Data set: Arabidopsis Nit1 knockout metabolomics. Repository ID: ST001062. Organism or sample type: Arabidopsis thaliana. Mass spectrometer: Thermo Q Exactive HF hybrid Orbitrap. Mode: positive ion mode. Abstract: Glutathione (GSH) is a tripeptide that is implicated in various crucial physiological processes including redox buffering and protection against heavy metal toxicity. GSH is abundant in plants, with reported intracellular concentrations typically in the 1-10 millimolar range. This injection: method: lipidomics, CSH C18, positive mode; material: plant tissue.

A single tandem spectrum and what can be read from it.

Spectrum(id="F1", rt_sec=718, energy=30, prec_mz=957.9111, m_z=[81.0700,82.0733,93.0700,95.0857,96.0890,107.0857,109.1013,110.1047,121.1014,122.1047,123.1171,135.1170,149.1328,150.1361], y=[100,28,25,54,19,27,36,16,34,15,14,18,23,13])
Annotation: Low-mass fragments fit 149.1328 C11H17+, 135.1170 C10H15+, 123.1171 C9H15+, 109.1013 C8H13+, 107.0857 C8H11+, 95.0857 C7H11+, 93.0700 C7H9+, 81.0700 C6H9+.
